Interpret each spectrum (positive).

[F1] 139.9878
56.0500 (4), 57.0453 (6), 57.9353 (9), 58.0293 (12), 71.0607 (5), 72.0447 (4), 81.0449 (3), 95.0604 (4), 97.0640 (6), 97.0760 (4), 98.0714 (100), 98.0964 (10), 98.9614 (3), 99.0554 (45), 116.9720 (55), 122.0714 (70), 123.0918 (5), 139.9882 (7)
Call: Likely inorganic or metal-containing ion. This scan alone may not settle the call. (p = 0.78). RT = 7.2 min

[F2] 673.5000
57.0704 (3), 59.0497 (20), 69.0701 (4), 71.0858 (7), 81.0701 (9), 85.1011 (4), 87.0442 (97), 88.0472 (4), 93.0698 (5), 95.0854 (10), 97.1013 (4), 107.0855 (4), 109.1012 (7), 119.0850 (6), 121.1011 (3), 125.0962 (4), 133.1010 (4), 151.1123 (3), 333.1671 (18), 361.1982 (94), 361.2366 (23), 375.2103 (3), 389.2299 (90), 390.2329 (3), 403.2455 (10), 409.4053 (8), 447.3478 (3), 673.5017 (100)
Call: Fragments with one fitting formula: 119.0850 C9H11+, 109.1012 C8H13+, 95.0854 C7H11+, 87.0442 C4H7O2+, 81.0701 C6H9+, 71.0858 C5H11+, 59.0497 C3H7O+. Ranked ion formulas (unconfirmed): C39H70NaO7+ (97% of fragment height). RT = 7.1 min

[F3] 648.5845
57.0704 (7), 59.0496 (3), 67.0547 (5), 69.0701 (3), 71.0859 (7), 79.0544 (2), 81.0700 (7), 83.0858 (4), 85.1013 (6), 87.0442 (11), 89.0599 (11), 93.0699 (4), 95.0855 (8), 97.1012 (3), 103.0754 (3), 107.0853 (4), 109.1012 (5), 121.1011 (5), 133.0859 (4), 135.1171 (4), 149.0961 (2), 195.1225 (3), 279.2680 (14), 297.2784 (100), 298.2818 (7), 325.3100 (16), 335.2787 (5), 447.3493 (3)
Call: Fragments with one fitting formula: 95.0855 C7H11+, 89.0599 C4H9O2+, 87.0442 C4H7O2+, 85.1013 C6H13+, 81.0700 C6H9+, 71.0859 C5H11+, 57.0704 C4H9+. RT = 7.2 min

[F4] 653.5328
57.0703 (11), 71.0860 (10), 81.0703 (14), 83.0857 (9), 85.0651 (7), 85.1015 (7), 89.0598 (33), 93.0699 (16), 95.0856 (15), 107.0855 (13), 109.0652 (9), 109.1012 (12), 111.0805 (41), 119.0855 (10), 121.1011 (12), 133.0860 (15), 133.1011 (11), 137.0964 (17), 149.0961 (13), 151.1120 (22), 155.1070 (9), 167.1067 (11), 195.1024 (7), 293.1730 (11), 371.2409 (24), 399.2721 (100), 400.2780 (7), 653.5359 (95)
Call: Fragments with one fitting formula: 155.1070 C9H15O2+, 151.1120 C10H15O+, 137.0964 C9H13O+, 119.0855 C9H11+, 109.1012 C8H13+, 109.0652 C7H9O+, 107.0855 C8H11+, 95.0856 C7H11+, 93.0699 C7H9+, 89.0598 C4H9O2+, 85.1015 C6H13+, 85.0651 C5H9O+, 83.0857 C6H11+, 81.0703 C6H9+, 71.0860 C5H11+, 57.0703 C4H9+. RT = 7.2 min

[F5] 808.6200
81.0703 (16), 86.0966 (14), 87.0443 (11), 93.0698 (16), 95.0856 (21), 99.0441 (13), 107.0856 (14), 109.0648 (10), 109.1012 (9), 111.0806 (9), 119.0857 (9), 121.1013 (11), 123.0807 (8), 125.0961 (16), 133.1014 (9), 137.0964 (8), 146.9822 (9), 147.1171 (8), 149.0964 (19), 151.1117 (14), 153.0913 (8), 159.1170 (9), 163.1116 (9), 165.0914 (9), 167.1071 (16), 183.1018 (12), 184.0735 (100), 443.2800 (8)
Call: Fragments with one fitting formula: 159.1170 C12H15+, 147.1171 C11H15+, 137.0964 C9H13O+, 119.0857 C9H11+, 109.1012 C8H13+, 107.0856 C8H11+, 95.0856 C7H11+, 93.0698 C7H9+, 87.0443 C4H7O2+, 86.0966 C5H12N+, 81.0703 C6H9+. RT = 7.2 min

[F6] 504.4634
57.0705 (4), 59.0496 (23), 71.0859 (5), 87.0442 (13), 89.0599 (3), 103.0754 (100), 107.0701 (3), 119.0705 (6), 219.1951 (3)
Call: Ranked ion formulas (unconfirmed): C29H62NO5+ (96% of fragment height). If C29H62NO5+: main product ions: 119.0705 C5H11O3+, 103.0754 C5H11O2+, 87.0442 C4H7O2+, 71.0859 C5H11+, 59.0496 C3H7O+, 57.0705 C4H9+. RT = 7.2 min

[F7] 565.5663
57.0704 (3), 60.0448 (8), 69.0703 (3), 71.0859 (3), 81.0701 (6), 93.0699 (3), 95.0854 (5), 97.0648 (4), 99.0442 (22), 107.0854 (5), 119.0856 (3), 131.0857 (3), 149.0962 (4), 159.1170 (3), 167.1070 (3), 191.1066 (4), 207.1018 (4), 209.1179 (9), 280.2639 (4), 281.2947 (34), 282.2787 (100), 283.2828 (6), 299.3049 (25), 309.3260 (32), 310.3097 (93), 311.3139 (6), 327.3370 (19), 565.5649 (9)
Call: [M+H]+ of C36H72N2O2; probably N-[2-(hexadecanoylamino)ethyl]octadecanamide, CCCCCCCCCCCCCCCCCC(=O)NCCNC(=O)CCCCCCCCCCCCCCC or a near isomer. (p = 0.71). RT = 7.2 min.
Chance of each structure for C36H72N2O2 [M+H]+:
N-[2-(hexadecanoylamino)ethyl]octadecanamide, CCCCCCCCCCCCCCCCCC(=O)NCCNC(=O)CCCCCCCCCCCCCCC: 71%
other: 29%
Assigned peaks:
565.5649 precursor
327.3370 C20H43N2O+
310.3097 C20H40NO+
309.3260 C20H41N2+
299.3049 C18H39N2O+
282.2787 C18H36NO+
281.2947 C18H37N2+
107.0854 C8H11+
99.0442 C5H7O2+
95.0854 C7H11+
81.0701 C6H9+
60.0448 C2H6NO+

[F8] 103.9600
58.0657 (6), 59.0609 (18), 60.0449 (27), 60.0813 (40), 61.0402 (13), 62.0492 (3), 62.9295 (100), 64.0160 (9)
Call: Unassigned. RT = 7.2 min

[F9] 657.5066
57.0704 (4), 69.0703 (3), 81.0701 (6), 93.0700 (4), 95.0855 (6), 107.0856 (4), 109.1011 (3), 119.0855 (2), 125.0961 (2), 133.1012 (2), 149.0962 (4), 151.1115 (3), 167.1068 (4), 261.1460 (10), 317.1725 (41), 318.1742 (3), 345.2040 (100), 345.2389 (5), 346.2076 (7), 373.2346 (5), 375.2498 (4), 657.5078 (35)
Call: Best ion formula, uncertain: C39H70NaO6+. RT = 7.2 min.
Assigned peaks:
657.5078 precursor
373.2346 C21H34NaO4+
345.2389 C20H34NaO3+
345.2040 C19H30NaO4+
317.1725 C17H26NaO4+
261.1460 C14H22NaO3+
95.0855 C7H11+
81.0701 C6H9+

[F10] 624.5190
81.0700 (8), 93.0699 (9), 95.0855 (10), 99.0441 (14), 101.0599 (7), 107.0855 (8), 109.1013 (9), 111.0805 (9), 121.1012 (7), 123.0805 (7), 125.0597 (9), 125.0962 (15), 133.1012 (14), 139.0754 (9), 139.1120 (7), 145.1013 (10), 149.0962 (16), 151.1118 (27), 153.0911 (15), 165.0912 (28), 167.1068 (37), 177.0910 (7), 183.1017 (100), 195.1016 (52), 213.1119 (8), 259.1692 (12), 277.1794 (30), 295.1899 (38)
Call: Best ion formula, uncertain: C37H70NO6+. (p = 0.52). RT = 7.2 min.
Assigned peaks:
295.1899 C17H27O4+
277.1794 C17H25O3+
259.1692 C17H23O2+
213.1119 C11H17O4+
195.1016 C11H15O3+
183.1017 C10H15O3+
177.0910 C11H13O2+
167.1068 C10H15O2+
165.0912 C10H13O2+
151.1118 C10H15O+
145.1013 C11H13+
139.1120 C9H15O+
139.0754 C8H11O2+
125.0597 C7H9O2+
111.0805 C7H11O+
109.1013 C8H13+
107.0855 C8H11+
101.0599 C5H9O2+
99.0441 C5H7O2+
95.0855 C7H11+
93.0699 C7H9+
81.0700 C6H9+

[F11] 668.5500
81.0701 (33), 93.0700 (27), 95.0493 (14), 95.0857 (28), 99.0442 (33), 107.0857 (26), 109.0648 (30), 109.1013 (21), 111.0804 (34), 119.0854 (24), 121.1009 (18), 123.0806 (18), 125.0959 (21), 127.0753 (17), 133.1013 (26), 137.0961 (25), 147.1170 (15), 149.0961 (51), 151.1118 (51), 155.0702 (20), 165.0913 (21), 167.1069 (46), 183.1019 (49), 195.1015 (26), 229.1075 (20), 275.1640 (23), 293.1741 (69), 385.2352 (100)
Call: Fragments with one fitting formula: 147.1170 C11H15+, 119.0854 C9H11+, 109.1013 C8H13+, 107.0857 C8H11+, 95.0857 C7H11+, 93.0700 C7H9+, 81.0701 C6H9+. RT = 7.2 min

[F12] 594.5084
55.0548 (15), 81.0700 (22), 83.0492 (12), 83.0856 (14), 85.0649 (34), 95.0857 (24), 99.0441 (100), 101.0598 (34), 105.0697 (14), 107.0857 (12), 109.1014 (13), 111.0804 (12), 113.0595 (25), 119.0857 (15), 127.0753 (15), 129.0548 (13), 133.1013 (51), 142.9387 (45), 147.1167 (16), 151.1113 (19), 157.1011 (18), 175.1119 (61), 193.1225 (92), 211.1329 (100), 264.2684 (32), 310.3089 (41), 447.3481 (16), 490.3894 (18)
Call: Best ion formula, uncertain: C36H68NO5+. This scan alone may not settle the call. (p = 0.56). RT = 7.2 min.
Assigned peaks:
310.3089 C20H40NO+
264.2684 C18H34N+
211.1329 C12H19O3+
193.1225 C12H17O2+
175.1119 C12H15O+
157.1011 C12H13+
151.1113 C10H15O+
147.1167 C11H15+
129.0548 C6H9O3+
127.0753 C7H11O2+
119.0857 C9H11+
113.0595 C6H9O2+
111.0804 C7H11O+
109.1014 C8H13+
107.0857 C8H11+
105.0697 C8H9+
101.0598 C5H9O2+
99.0441 C5H7O2+
95.0857 C7H11+
85.0649 C5H9O+
83.0856 C6H11+
83.0492 C5H7O+
81.0700 C6H9+
55.0548 C4H7+

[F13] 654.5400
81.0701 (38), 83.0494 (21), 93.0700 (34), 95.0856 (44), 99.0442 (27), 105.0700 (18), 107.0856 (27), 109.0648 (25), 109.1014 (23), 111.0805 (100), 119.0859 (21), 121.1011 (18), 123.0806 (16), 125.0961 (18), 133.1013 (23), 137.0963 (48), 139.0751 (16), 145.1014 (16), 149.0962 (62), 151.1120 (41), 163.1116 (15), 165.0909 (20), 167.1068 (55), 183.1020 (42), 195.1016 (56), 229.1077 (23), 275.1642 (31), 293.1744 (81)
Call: Fragments with one fitting formula: 151.1120 C10H15O+, 145.1014 C11H13+, 119.0859 C9H11+, 109.1014 C8H13+, 107.0856 C8H11+, 105.0700 C8H9+, 95.0856 C7H11+, 93.0700 C7H9+, 83.0494 C5H7O+, 81.0701 C6H9+. RT = 7.2 min

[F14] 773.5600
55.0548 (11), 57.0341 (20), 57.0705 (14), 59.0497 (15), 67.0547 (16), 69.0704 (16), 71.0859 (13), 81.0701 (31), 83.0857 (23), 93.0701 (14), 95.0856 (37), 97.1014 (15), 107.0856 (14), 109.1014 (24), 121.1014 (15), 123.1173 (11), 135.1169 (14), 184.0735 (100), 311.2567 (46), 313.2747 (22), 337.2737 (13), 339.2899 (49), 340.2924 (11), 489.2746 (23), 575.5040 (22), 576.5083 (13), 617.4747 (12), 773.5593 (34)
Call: Fragments with one fitting formula: 135.1169 C10H15+, 123.1173 C9H15+, 109.1014 C8H13+, 107.0856 C8H11+, 97.1014 C7H13+, 95.0856 C7H11+, 93.0701 C7H9+, 83.0857 C6H11+, 81.0701 C6H9+, 71.0859 C5H11+, 69.0704 C5H9+, 67.0547 C5H7+, 59.0497 C3H7O+, 57.0705 C4H9+, 57.0341 C3H5O+, 55.0548 C4H7+. RT = 7.2 min

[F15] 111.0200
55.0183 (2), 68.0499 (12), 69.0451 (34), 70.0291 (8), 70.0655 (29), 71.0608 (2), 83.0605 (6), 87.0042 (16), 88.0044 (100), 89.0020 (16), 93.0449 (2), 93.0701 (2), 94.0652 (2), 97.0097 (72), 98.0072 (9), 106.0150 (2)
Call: Not annotated. RT = 7.2 min

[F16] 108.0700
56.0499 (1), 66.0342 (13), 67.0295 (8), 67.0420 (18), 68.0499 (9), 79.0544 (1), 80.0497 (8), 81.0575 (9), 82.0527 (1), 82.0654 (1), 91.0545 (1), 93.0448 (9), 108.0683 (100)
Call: Fragments with one fitting formula: 93.0448 C5H5N2+, 80.0497 C5H6N+, 68.0499 C4H6N+, 67.0295 C3H3N2+, 66.0342 C4H4N+. RT = 7.2 min

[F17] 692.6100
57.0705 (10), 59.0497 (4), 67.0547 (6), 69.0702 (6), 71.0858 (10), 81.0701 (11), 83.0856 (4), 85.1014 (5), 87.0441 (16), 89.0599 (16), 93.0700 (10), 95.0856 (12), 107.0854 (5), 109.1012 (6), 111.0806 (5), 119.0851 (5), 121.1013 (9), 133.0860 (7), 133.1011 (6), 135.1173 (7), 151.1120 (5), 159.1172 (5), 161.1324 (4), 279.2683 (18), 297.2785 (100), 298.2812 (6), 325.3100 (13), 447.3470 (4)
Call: Fragments with one fitting formula: 159.1172 C12H15+, 135.1173 C10H15+, 109.1012 C8H13+, 107.0854 C8H11+, 95.0856 C7H11+, 93.0700 C7H9+, 89.0599 C4H9O2+, 87.0441 C4H7O2+, 85.1014 C6H13+, 81.0701 C6H9+, 71.0858 C5H11+, 69.0702 C5H9+, 67.0547 C5H7+, 57.0705 C4H9+. Ranked ion formulas (unconfirmed): C43H83NO3P+ (96% of fragment height). RT = 7.2 min

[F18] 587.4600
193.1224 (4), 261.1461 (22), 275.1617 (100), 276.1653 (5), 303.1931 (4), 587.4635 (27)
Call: Ranked ion formulas (unconfirmed): C32H63N2O7+ (92% of fragment height). RT = 7.2 min

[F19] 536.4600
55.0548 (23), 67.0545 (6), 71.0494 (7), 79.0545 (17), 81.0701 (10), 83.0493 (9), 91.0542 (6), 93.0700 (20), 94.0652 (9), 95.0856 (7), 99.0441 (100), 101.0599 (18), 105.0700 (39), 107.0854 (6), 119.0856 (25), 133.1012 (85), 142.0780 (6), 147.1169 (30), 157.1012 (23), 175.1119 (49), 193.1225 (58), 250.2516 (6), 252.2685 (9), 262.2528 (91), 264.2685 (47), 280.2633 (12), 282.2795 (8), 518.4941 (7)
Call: Fragments with one fitting formula: 157.1012 C12H13+, 147.1169 C11H15+, 119.0856 C9H11+, 107.0854 C8H11+, 105.0700 C8H9+, 95.0856 C7H11+, 94.0652 C6H8N+, 93.0700 C7H9+, 91.0542 C7H7+, 83.0493 C5H7O+, 81.0701 C6H9+, 79.0545 C6H7+, 71.0494 C4H7O+, 67.0545 C5H7+, 55.0548 C4H7+. Ranked ion formulas (unconfirmed): C33H63NO2P+ (100% of fragment height). RT = 7.2 min

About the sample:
Sample origin: Homo sapiens
Mass spectrometer: Q Exactive
Clinical group: healthy
Extract: ethanol-water (9:1)
Material: oral cavity
Method: C18 positive ESI, Q Exactive
Study: Amerindians UrbanizationGradient
Tags: feces, urine, skin, urban
Repository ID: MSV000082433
